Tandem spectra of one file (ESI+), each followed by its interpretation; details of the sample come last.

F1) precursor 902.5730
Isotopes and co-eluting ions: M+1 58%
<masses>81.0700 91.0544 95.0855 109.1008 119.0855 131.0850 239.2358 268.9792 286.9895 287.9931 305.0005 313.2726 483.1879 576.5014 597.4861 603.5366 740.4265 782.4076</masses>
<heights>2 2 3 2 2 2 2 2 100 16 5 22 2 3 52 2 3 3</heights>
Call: Best ion formula, uncertain: C47H85NO13P+. The call may need more than this one scan. Observed at 7.4 min. CE 25.

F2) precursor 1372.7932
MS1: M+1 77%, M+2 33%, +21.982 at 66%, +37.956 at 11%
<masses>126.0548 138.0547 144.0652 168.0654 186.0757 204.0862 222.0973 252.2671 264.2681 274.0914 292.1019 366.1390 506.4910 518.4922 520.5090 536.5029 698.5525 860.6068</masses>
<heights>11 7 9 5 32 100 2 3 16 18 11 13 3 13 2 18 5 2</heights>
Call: Best ion formula, uncertain: C65H118N3O27+. Observed at 7.4 min. CE 25.
Fragment ions: 518.4922 = C34H64NO2+; 366.1390 = C14H24NO10+; 292.1019 = C11H18NO8+; 274.0914 = C11H16NO7+; 264.2681 = C18H34N+; 204.0862 = C8H14NO5+; 186.0757 = C8H12NO4+; 168.0654 = C8H10NO3+; 144.0652 = C6H10NO3+; 138.0547 = C7H8NO2+; 126.0548 = C6H8NO2+

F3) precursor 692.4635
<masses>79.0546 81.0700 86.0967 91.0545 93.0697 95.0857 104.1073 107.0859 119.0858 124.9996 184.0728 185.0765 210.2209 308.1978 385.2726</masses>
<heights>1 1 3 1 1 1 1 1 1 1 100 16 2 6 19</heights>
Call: Best ion formula, uncertain: C39H67NO7P+. The spectrum may be mixed. Observed at 7.4 min. CE 25.
Fragment ions: 385.2726 = C18H42O6P+; 308.1978 = C14H31NO4P+; 184.0728 = C5H15NO4P+

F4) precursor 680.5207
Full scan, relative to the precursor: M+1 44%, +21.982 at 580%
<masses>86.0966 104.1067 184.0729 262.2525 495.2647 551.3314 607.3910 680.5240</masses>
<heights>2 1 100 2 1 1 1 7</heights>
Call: Best ion formula, uncertain: C36H75NO8P+. The call may need more than this one scan. Observed at 7.4 min. CE 25.
Fragment ions: 680.5240 = precursor; 184.0729 = C5H15NO4P+

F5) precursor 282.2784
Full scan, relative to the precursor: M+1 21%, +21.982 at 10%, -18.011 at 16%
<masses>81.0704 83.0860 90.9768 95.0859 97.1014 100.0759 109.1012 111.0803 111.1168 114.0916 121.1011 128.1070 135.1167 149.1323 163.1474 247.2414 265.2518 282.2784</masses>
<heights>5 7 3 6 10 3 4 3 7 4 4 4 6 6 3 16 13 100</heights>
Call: A weak lead: FA 18:1 amide, C18H35NO, [M+H]+. Observed at 7.4 min. CE 25.
Fragment ions: 282.2784 = precursor; 265.2518 = C18H33O+ (loss of NH3); 247.2414 = C18H31+ (loss of H2O + NH3); 149.1323 = C11H17+; 135.1167 = C10H15+; 128.1070 = C7H14NO+; 121.1011 = C9H13+; 114.0916 = C6H12NO+; 111.1168 = C8H15+; 111.0803 = C7H11O+; 109.1012 = C8H13+; 100.0759 = C5H10NO+; 97.1014 = C7H13+; 95.0859 = C7H11+; 83.0860 = C6H11+; 81.0704 = C6H9+

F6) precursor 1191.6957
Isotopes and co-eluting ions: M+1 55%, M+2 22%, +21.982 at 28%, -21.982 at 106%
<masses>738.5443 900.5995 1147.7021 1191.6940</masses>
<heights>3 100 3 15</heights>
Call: [M+Na]+ of C57H104N2O22; a weak lead is GM3 t18:0/16:1, CCCCCCCCCC=CCCCCC(=O)NC(COC1OC(CO)C(OC2OC(CO)C(O)C(OC3(C(=O)O)CC(O)C(NC(C)=O)C(C(O)C(O)CO)O3)C2O)C(O)C1O)C(O)C(O)CCCCCCCCCCCCCC or something close to it. Observed at 7.4 min. CE 25.
Fragment ions: 1191.6940 = precursor; 900.5995 = C46H87NNaO14+

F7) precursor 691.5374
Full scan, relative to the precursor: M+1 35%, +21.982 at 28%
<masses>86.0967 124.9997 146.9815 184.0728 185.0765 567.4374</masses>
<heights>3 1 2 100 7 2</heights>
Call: Ion C37H76N2O7P+, likely [M+H]+ of C37H75N2O7P; structure open. Observed at 7.5 min. CE 25.
Fragment ions: 184.0728 = C5H15NO4P+

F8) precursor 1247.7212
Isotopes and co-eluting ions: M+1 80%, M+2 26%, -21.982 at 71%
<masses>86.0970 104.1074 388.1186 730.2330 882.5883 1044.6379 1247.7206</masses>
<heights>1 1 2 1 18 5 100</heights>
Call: Ion C60H108N2NaO23+, likely [M+Na]+ of C60H108N2O23; structure open. Another ion of the same compound would help confirm this. Observed at 7.5 min. CE 25.
Fragment ions: 1247.7206 = precursor; 388.1186 = C23H18NO5+

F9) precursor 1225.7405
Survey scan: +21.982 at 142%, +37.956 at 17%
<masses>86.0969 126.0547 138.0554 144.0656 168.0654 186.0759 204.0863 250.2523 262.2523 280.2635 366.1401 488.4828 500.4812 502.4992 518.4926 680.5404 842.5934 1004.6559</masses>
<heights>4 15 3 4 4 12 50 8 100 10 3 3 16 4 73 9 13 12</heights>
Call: Ion C60H109N2O23+, likely [M+H]+ of C60H108N2O23; structure open. Observed at 7.5 min. CE 25.
Fragment ions: 518.4926 = C34H64NO2+; 502.4992 = C34H64NO+; 500.4812 = C34H62NO+; 280.2635 = C18H34NO+; 262.2523 = C18H32N+; 250.2523 = C17H32N+; 204.0863 = C8H14NO5+; 186.0759 = C8H12NO4+; 144.0656 = C6H10NO3+; 126.0547 = C6H8NO2+

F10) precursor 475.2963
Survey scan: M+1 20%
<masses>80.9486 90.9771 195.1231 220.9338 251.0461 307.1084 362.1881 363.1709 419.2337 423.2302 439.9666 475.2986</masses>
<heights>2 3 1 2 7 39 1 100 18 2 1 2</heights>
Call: Tentatively bis(2,4-ditert-butylphenyl) hydrogen phosphate, CC(C)(C)c1ccc(OP(=O)(O)Oc2ccc(C(C)(C)C)cc2C(C)(C)C)c(C(C)(C)C)c1 (C28H43O4P, [M+H]+). Observed at 7.5 min. CE 25.
Structure candidates for C28H43O4P [M+H]+, most likely first: bis(2,4-ditert-butylphenyl) hydrogen phosphate, CC(C)(C)c1ccc(OP(=O)(O)Oc2ccc(C(C)(C)C)cc2C(C)(C)C)c(C(C)(C)C)c1 (0.59); none of these (0.41)
Fragment ions: 475.2986 = precursor; 419.2337 = C24H36O4P+ (loss of C4H8); 363.1709 = C20H28O4P+; 251.0461 = C12H12O4P+

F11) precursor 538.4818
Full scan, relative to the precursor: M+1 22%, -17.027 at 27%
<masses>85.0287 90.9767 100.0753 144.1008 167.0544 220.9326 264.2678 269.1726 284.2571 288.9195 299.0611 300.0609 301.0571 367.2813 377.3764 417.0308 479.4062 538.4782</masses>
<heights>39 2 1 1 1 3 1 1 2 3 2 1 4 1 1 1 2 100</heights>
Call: By mass alone: 85.0287 C4H5O2+. Formula candidates: C33H64NO4+ 0.45. Observed at 7.5 min. CE 25.

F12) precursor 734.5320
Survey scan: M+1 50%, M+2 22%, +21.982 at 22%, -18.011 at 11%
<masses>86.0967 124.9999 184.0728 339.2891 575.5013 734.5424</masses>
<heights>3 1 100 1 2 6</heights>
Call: Ion C39H77NO9P+, likely [M+H]+ of C39H76NO9P; structure open. Observed at 7.5 min. CE 25.
Fragment ions: 184.0728 = C5H15NO4P+

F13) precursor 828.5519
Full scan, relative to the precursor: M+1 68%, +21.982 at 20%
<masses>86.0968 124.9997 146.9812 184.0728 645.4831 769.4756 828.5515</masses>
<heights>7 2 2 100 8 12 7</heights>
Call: Best ion formula, uncertain: C46H80NNaO8P+. Observed at 7.5 min. CE 25.
Fragment ions: 828.5515 = precursor; 769.4756 = C43H71NaO8P+ (loss of C3H9N); 645.4831 = C34H71NaO7P+; 86.0968 = C5H12N+

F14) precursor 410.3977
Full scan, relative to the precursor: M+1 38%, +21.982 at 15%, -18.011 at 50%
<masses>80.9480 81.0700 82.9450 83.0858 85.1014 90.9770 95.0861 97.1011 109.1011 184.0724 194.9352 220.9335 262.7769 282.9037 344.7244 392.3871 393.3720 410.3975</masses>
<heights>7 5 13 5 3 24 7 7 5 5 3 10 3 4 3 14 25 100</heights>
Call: Composition C26H52NO2+; not identified further. Observed at 7.5 min. CE 25.

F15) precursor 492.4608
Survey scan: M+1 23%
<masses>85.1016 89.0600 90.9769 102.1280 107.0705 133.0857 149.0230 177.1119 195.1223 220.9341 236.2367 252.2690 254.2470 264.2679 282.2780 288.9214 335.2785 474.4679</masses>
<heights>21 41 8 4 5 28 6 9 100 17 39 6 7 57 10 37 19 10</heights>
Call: By mass alone: 149.0230 C8H5O3+, 133.0857 C6H13O3+, 107.0705 C4H11O3+, 89.0600 C4H9O2+, 85.1016 C6H13+. Commonly read as 133.0857 (polyethylene glycol unit), 89.0600 (polyethylene glycol unit), though other structures fit. Observed at 7.5 min. CE 25.

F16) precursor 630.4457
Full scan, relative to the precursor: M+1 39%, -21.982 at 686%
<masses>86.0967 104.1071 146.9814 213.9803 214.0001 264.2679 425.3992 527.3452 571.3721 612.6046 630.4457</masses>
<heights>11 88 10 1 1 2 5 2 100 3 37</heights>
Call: Probably LPC 24:0, C32H66NO7P, as [M+Na]+. Observed at 7.5 min. CE 25.
Fragment ions: 630.4457 = precursor; 571.3721 = C29H57NaO7P+ (loss of C3H9N); 425.3992 = C27H53O3+; 146.9814 = C2H5NaO4P+; 104.1071 = C5H14NO+; 86.0967 = C5H12N+

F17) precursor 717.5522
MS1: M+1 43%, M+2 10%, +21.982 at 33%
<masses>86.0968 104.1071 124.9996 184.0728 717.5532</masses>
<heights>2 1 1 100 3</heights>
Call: Ion C39H78N2O7P+, likely [M+H]+ of C39H77N2O7P; structure open. Observed at 7.6 min. CE 25.
Fragment ions: 717.5532 = precursor; 184.0728 = C5H15NO4P+

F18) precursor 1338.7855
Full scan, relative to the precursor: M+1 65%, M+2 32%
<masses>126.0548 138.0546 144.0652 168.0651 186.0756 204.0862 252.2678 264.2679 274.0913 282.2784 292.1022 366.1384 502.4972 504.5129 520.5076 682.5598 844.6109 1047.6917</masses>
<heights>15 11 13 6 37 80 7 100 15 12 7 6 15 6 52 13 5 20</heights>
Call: Ion C65H116N3O25+, likely [M+H-H2O]+ of C65H117N3O26; structure open. Observed at 7.6 min. CE 25.
Structure candidates for C65H117N3O26 [M+H-H2O]+, most likely first: GM2 d18:1/16:0, CCCCCCCCCCCCCC=CC(O)C(COC1OC(CO)C(OC2OC(CO)C(OC3OC(CO)C(O)C(O)C3NC(C)=O)C(OC3(C(=O)O)CC(O)C(NC(C)=O)C(C(O)C(O)CO)O3)C2O)C(O)C1O)NC(=O)CCCCCCCCCCCCCCC (0.30); none of these (0.70)
Fragment ions: 844.6109 = C41H86N3O14+; 504.5129 = C34H66NO+; 502.4972 = C34H64NO+; 366.1384 = C14H24NO10+; 292.1022 = C11H18NO8+; 282.2784 = C18H36NO+; 274.0913 = C11H16NO7+; 264.2679 = C18H34N+; 252.2678 = C17H34N+; 204.0862 = C8H14NO5+; 186.0756 = C8H12NO4+; 168.0651 = C8H10NO3+; 144.0652 = C6H10NO3+; 138.0546 = C7H8NO2+; 126.0548 = C6H8NO2+

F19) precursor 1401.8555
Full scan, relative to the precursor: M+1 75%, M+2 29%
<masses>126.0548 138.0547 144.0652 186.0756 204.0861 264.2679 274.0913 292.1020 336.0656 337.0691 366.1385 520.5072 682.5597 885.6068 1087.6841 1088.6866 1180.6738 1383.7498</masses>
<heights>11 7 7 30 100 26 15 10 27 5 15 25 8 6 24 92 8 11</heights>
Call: [M+NH4]+ of C67H121N3O26; a weak lead is GM2 d18:1/18:0, CCCCCCCCCCCCCC=CC(O)C(COC1OC(CO)C(OC2OC(CO)C(OC3OC(CO)C(O)C(O)C3NC(C)=O)C(OC3(C(=O)O)CC(O)C(NC(C)=O)C(C(O)C(O)CO)O3)C2O)C(O)C1O)NC(=O)CCCCCCCCCCCCCCCCC or something close to it. Observed at 7.6 min. CE 25.
Fragment ions: 1088.6866 = C55H98N3O18+; 885.6068 = C47H85N2O13+; 292.1020 = C11H18NO8+; 264.2679 = C18H34N+; 204.0861 = C8H14NO5+; 186.0756 = C8H12NO4+; 144.0652 = C6H10NO3+; 138.0547 = C7H8NO2+; 126.0548 = C6H8NO2+

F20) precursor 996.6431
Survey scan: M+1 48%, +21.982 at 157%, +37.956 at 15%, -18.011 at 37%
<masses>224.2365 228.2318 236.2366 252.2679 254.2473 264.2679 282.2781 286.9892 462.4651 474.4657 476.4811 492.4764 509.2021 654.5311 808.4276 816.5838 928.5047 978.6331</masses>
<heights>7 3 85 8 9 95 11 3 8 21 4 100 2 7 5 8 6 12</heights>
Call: Ion C50H94NO18+, likely [M+H]+ of C50H93NO18; structure open. Observed at 7.6 min. CE 25.
Structure candidates for C50H93NO18 [M+H]+, most likely first: CCCCCCCCCCCC=CC(O)C(COC1OC(CO)C(OC2OC(CO)C(OC3OC(CO)C(O)C(O)C3O)C(O)C2O)C(O)C1O)NC(=O)CCCCCCCCCCCCCCC (0.30); CCCCCCCCCCCCCC=CC(O)C(COC1OC(CO)C(OC2OC(CO)C(OC3OC(CO)C(O)C(O)C3O)C(O)C2O)C(O)C1O)NC(=O)CCCCCCCCCCCCC (0.11); iGb3Cer d18:1/14:0, CCCCCCCCCCCCCC=CC(O)C(COC1OC(CO)C(OC2OC(CO)C(O)C(OC3OC(CO)C(O)C(O)C3O)C2O)C(O)C1O)NC(=O)CCCCCCCCCCCCC (0.10); none of these (0.49)
Fragment ions: 816.5838 = C44H82NO12+; 654.5311 = C38H72NO7+; 492.4764 = C32H62NO2+; 474.4657 = C32H60NO+; 264.2679 = C18H34N+; 254.2473 = C16H32NO+; 252.2679 = C17H34N+; 236.2366 = C16H30N+; 224.2365 = C15H30N+

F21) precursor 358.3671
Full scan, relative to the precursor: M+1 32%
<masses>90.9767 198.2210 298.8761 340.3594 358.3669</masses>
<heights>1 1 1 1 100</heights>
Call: Composition C22H48NO2+; not identified further. Observed at 7.6 min. CE 25.

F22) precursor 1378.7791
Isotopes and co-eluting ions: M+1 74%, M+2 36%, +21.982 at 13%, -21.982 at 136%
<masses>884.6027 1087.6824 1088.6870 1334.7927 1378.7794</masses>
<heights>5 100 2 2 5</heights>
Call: Ion C65H117N3NaO26+, likely [M+Na]+ of C65H117N3O26; structure open. Observed at 7.6 min. CE 25.
Structure candidates for C65H117N3O26 [M+Na]+, most likely first: GM2 d18:1/16:0, CCCCCCCCCCCCCC=CC(O)C(COC1OC(CO)C(OC2OC(CO)C(OC3OC(CO)C(O)C(O)C3NC(C)=O)C(OC3(C(=O)O)CC(O)C(NC(C)=O)C(C(O)C(O)CO)O3)C2O)C(O)C1O)NC(=O)CCCCCCCCCCCCCCC (0.45); GM2 d20:0/14:1, CCCCC=CCCCCCCCC(=O)NC(COC1OC(CO)C(OC2OC(CO)C(OC3OC(CO)C(O)C(O)C3NC(C)=O)C(OC3(C(=O)O)CC(O)C(NC(C)=O)C(C(O)C(O)CO)O3)C2O)C(O)C1O)C(O)CCCCCCCCCCCCCCCCC (0.15); CCCCCCCCCCCCCC=CC(O)C(COC1OC(CO)C(OC2OC(CO)C(OC3OC(COC4(C(=O)O)CC(O)C(NC(C)=O)C(C(O)C(O)CO)O4)C(O)C(O)C3NC(C)=O)C(O)C2O)C(O)C1O)NC(=O)CCCCCCCCCCCCCCC (0.06); none of these (0.34)
Fragment ions: 1378.7794 = precursor; 1087.6824 = C50H103O24+; 884.6027 = C41H87N3NaO15+

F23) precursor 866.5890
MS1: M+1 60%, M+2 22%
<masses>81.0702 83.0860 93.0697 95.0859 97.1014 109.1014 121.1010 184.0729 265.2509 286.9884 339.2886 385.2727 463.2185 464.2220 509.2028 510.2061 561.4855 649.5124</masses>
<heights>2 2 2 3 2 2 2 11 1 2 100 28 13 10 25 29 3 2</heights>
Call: A weak lead: PS 42:5, C48H84NO10P, [M+H]+. Observed at 7.6 min. CE 25.
Fragment ions: 339.2886 = C21H39O3+; 184.0729 = C5H15NO4P+

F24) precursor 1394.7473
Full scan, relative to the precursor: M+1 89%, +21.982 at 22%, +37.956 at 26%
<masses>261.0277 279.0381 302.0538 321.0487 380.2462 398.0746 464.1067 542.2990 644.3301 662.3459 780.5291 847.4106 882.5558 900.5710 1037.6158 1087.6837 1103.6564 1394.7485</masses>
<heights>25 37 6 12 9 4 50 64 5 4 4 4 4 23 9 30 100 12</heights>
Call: Best ion formula, uncertain: C65H117KN3O26+. Another ion of the same compound would help confirm this. Observed at 7.6 min. CE 25.
Fragment ions: 1394.7485 = precursor; 398.0746 = C17H17KN3O6+; 380.2462 = C22H35KN3+; 321.0487 = C12H14KN2O6+; 302.0538 = C12H13KN3O4+; 279.0381 = C10H12KN2O5+; 261.0277 = C10H10KN2O4+

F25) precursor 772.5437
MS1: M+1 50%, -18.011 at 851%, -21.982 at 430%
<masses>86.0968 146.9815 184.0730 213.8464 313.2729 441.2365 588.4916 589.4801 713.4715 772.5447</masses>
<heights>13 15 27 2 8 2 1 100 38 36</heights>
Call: Losses from the precursor: C3H9N to 713.4715. By mass alone: 86.0968 C5H12N+. Observed at 7.6 min. CE 25.

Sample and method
Organism: Homo sapiens
Mass spectrometer: ABI Sciex 6600 TripleTOF
Run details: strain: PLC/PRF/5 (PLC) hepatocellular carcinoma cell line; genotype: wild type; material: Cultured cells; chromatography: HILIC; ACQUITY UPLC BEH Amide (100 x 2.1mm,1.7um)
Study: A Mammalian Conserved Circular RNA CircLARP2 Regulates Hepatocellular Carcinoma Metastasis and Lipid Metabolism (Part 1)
